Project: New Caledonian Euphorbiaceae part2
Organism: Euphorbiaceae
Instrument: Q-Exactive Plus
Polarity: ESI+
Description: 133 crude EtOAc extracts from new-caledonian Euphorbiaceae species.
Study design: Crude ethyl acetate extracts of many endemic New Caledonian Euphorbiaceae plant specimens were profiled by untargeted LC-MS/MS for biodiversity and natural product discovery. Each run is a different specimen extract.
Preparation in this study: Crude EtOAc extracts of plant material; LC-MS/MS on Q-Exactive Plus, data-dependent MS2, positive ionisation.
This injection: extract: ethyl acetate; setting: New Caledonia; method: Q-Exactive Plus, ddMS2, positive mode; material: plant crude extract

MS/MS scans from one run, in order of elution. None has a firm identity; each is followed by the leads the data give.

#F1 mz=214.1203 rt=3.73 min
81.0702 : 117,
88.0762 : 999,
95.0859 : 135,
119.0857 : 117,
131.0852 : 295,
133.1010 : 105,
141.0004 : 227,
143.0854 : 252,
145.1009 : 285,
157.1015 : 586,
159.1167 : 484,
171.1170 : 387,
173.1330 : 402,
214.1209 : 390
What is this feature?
Small ions: 159.1167 C12H15+, 145.1009 C11H13+, 133.1010 C10H13+, 131.0852 C10H11+, 119.0857 C9H11+, 95.0859 C7H11+, 88.0762 C4H10NO+, 81.0702 C6H9+.

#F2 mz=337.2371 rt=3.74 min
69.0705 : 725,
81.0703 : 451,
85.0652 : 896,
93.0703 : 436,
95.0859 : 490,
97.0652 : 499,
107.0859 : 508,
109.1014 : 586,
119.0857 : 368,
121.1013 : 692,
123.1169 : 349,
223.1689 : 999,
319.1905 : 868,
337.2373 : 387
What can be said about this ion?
Small ions: 123.1169 C9H15+, 119.0857 C9H11+, 109.1014 C8H13+, 107.0859 C8H11+, 97.0652 C6H9O+, 95.0859 C7H11+, 93.0703 C7H9+, 85.0652 C5H9O+, 81.0703 C6H9+, 69.0705 C5H9+.

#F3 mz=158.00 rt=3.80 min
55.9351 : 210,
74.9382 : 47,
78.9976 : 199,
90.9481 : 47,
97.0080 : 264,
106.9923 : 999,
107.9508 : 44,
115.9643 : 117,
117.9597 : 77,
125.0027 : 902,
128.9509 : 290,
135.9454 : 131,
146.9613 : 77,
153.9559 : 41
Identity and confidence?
Reads as inorganic or metal-containing ion. Estimated probability 0.80.

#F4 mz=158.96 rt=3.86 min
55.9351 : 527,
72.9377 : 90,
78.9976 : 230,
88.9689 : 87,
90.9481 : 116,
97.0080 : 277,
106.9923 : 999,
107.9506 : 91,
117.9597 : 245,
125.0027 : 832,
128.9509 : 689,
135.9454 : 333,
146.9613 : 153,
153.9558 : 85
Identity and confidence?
Reads as inorganic or metal-containing ion. Estimated probability 0.80.

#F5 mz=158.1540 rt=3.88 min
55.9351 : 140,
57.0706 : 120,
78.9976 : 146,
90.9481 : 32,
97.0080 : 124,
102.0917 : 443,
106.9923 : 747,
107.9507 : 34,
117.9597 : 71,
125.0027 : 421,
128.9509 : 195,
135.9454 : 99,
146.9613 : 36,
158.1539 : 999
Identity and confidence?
Small ions: 102.0917 C5H12NO+, 57.0706 C4H9+.

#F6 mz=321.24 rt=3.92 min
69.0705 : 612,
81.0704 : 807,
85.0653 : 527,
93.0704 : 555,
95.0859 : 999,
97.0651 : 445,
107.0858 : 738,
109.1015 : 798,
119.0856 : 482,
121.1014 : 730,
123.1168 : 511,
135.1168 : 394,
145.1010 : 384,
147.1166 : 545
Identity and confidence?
Small ions: 123.1168 C9H15+, 119.0856 C9H11+, 109.1015 C8H13+, 107.0858 C8H11+, 97.0651 C6H9O+, 95.0859 C7H11+, 93.0704 C7H9+, 85.0653 C5H9O+, 81.0704 C6H9+, 69.0705 C5H9+.

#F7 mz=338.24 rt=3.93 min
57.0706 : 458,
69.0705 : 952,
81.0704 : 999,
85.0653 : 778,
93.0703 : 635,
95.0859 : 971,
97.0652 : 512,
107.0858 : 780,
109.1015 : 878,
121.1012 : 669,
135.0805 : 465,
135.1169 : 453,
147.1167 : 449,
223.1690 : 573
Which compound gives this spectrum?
Tentative composition C20H33O4+. What was isolated is the M+1 isotope of that ion. Estimated probability 0.90.

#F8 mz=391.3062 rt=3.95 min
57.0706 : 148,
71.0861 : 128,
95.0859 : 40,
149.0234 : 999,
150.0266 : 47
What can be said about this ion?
Small ions: 71.0861 C5H11+, 57.0706 C4H9+.

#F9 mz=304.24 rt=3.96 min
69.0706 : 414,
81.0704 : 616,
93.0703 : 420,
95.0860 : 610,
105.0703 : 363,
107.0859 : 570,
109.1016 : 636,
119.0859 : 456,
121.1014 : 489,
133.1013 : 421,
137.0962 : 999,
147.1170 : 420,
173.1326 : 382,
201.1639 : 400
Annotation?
Small ions: 173.1326 C13H17+, 147.1170 C11H15+, 137.0962 C9H13O+, 133.1013 C10H13+, 119.0859 C9H11+, 109.1016 C8H13+, 107.0859 C8H11+, 105.0703 C8H9+, 95.0860 C7H11+, 93.0703 C7H9+, 81.0704 C6H9+, 69.0706 C5H9+.

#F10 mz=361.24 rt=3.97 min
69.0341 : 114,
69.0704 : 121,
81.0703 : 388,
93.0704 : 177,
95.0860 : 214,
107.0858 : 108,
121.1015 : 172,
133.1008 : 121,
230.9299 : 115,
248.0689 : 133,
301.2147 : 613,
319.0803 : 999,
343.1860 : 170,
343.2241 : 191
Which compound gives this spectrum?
Small ions: 107.0858 C8H11+, 95.0860 C7H11+, 93.0704 C7H9+, 81.0703 C6H9+, 69.0704 C5H9+, 69.0341 C4H5O+.

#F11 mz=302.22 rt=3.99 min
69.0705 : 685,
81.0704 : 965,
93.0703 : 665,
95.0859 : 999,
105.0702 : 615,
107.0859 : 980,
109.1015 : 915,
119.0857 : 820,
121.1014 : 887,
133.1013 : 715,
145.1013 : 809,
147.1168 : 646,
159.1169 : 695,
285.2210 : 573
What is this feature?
Composition C20H29O2+; not identified further. What was isolated is the M+1 isotope of that ion. Estimated probability 0.92.

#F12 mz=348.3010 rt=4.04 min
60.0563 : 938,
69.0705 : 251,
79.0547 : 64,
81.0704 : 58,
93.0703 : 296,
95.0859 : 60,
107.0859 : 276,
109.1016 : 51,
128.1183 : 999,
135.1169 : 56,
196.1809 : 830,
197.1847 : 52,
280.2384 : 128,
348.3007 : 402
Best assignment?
Small ions: 128.1183 C6H14N3+, 109.1016 C8H13+, 107.0859 C8H11+, 95.0859 C7H11+, 93.0703 C7H9+, 81.0704 C6H9+, 79.0547 C6H7+, 69.0705 C5H9+.

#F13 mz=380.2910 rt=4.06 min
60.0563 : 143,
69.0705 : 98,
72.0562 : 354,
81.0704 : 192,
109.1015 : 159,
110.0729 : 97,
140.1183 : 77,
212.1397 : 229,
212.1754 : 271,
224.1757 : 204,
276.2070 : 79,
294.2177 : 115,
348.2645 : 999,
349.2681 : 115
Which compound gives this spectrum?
Small ions: 140.1183 C7H14N3+, 109.1015 C8H13+, 81.0704 C6H9+, 69.0705 C5H9+.

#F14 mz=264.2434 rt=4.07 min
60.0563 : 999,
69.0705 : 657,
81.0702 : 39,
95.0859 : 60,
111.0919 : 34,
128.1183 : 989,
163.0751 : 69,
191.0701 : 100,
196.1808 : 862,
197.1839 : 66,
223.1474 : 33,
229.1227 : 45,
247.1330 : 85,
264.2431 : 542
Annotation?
Small ions: 128.1183 C6H14N3+, 95.0859 C7H11+, 69.0705 C5H9+.

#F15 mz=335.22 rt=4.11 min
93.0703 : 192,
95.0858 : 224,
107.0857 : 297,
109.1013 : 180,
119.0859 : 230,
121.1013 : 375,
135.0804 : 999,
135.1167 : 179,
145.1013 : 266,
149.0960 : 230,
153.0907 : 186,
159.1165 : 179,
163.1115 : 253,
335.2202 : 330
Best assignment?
Small ions: 145.1013 C11H13+, 135.0804 C9H11O+, 119.0859 C9H11+, 109.1013 C8H13+, 107.0857 C8H11+, 95.0858 C7H11+, 93.0703 C7H9+.

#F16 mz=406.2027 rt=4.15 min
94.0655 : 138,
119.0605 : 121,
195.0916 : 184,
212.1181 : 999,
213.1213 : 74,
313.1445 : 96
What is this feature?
Small ions: 119.0605 C7H7N2+, 94.0655 C6H8N+.

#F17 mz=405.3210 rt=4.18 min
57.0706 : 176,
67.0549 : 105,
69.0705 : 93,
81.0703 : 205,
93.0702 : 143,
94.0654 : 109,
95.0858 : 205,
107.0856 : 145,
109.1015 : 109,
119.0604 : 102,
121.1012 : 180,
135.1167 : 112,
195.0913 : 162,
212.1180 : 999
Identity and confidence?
Small ions: 119.0604 C7H7N2+, 109.1015 C8H13+, 107.0856 C8H11+, 95.0858 C7H11+, 94.0654 C6H8N+, 93.0702 C7H9+, 81.0703 C6H9+, 69.0705 C5H9+, 67.0549 C5H7+, 57.0706 C4H9+.

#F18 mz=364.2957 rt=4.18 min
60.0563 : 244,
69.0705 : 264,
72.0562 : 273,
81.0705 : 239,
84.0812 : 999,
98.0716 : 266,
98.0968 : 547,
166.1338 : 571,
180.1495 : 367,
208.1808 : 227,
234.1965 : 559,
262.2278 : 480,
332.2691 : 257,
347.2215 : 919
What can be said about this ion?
Small ions: 166.1338 C9H16N3+, 98.0968 C6H12N+, 98.0716 C4H8N3+, 84.0812 C5H10N+, 81.0705 C6H9+, 69.0705 C5H9+. Possible markers: 84.0812 (lysine or pipecolate immonium).

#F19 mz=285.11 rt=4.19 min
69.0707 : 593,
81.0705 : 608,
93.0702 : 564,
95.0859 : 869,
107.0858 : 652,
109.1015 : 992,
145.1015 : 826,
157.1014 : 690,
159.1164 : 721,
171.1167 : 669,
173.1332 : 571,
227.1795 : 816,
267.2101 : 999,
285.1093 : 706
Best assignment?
Small ions: 173.1332 C13H17+, 171.1167 C13H15+, 157.1014 C12H13+, 145.1015 C11H13+, 109.1015 C8H13+, 107.0858 C8H11+, 95.0859 C7H11+, 93.0702 C7H9+, 81.0705 C6H9+, 69.0707 C5H9+.

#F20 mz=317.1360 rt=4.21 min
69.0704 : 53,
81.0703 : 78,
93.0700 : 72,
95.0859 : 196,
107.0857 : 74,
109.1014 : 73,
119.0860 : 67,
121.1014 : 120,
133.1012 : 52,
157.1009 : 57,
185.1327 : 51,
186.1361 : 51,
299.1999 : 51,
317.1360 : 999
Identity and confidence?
Small ions: 133.1012 C10H13+, 119.0860 C9H11+, 109.1014 C8H13+, 107.0857 C8H11+, 95.0859 C7H11+, 93.0700 C7H9+, 81.0703 C6H9+, 69.0704 C5H9+.

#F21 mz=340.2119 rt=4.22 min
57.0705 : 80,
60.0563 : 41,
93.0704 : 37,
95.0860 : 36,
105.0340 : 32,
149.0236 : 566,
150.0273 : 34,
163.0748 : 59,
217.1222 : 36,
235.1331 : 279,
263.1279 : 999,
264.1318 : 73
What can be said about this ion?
Small ions: 57.0705 C4H9+.

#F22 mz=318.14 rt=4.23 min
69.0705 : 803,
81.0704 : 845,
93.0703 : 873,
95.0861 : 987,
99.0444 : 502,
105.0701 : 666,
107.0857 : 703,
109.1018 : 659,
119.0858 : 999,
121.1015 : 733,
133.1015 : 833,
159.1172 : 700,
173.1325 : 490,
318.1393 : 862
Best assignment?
Small ions: 109.1018 C8H13+, 107.0857 C8H11+, 105.0701 C8H9+, 99.0444 C5H7O2+, 95.0861 C7H11+, 93.0703 C7H9+, 81.0704 C6H9+, 69.0705 C5H9+.

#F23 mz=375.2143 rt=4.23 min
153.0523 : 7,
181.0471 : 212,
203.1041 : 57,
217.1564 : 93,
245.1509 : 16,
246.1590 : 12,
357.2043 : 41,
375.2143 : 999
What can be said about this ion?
No confident match or formula.

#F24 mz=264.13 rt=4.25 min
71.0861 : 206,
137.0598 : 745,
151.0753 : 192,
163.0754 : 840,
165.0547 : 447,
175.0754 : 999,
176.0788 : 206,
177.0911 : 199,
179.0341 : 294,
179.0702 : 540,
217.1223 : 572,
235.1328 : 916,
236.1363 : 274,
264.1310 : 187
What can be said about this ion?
Likely calcium adduct ion: CaC10H26NO2S+. Estimated probability 0.56.

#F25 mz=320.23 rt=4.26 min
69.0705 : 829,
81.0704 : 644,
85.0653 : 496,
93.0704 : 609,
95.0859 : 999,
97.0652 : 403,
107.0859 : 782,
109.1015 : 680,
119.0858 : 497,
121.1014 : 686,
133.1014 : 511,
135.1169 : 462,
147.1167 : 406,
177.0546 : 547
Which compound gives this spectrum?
Tentative composition C20H31O3+. What was isolated is the M+1 isotope of that ion. Estimated probability 0.84.

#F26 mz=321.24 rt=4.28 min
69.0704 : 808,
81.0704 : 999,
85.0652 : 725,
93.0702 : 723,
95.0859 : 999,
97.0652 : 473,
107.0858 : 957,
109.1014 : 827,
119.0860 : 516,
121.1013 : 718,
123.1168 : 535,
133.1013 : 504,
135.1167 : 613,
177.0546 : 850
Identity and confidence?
Small ions: 123.1168 C9H15+, 119.0860 C9H11+, 109.1014 C8H13+, 107.0858 C8H11+, 97.0652 C6H9O+, 95.0859 C7H11+, 93.0702 C7H9+, 85.0652 C5H9O+, 81.0704 C6H9+, 69.0704 C5H9+.

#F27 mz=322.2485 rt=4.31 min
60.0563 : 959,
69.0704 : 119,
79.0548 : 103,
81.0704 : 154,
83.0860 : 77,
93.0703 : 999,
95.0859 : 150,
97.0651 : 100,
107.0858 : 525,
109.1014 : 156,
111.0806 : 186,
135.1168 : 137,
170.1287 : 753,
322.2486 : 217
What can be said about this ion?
Small ions: 170.1287 C8H16N3O+, 111.0806 C7H11O+, 109.1014 C8H13+, 107.0858 C8H11+, 97.0651 C6H9O+, 95.0859 C7H11+, 93.0703 C7H9+, 83.0860 C6H11+, 81.0704 C6H9+, 79.0548 C6H7+, 69.0704 C5H9+.

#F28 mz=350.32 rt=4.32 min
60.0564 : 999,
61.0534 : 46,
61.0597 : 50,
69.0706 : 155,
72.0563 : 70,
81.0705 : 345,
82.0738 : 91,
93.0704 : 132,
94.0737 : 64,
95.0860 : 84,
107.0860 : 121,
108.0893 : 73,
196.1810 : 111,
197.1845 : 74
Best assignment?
Small ions: 107.0860 C8H11+, 95.0860 C7H11+, 93.0704 C7H9+, 81.0705 C6H9+, 69.0706 C5H9+.

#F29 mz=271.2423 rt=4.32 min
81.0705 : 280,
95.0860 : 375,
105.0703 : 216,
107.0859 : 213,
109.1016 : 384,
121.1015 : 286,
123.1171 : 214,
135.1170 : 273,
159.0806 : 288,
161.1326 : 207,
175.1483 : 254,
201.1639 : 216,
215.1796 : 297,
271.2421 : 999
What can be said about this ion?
Small ions: 161.1326 C12H17+, 123.1171 C9H15+, 109.1016 C8H13+, 107.0859 C8H11+, 105.0703 C8H9+, 95.0860 C7H11+, 81.0705 C6H9+.
